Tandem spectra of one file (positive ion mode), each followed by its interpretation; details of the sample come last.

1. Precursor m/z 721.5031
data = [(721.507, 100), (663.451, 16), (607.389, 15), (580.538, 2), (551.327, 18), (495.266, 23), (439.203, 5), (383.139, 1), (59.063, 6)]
Ion formula probably C44H70N2O4P+. This ion alone may not settle the call. Elutes at 460 s.
Peak assignments: 721.507 precursor | 663.451 C42H64O4P+ (C2H6N2 lost) | 607.389 C38H56O4P+ (C6H14N2 lost) | 551.327 C34H48O4P+ (C10H22N2 lost) | 495.266 C30H40O4P+ | 439.203 C26H32O4P+

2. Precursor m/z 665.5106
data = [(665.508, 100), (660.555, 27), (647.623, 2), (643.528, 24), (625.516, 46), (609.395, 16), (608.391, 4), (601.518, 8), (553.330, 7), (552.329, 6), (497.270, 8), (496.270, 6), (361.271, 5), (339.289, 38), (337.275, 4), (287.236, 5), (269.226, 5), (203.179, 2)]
The ion is C41H70NaO5+. This ion alone may not settle the call. Elutes at 463 s.

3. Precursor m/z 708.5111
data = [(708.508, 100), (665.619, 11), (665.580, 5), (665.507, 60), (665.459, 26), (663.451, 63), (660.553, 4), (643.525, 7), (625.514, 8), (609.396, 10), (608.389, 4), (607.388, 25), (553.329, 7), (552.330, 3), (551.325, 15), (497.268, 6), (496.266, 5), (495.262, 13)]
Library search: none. Ranked ion formulas (unconfirmed): C37H76NO7P2+, score 0.09. Mass differences fit HNCO to 665.507. Elutes at 463 s.

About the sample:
Run type: pooled QC
Data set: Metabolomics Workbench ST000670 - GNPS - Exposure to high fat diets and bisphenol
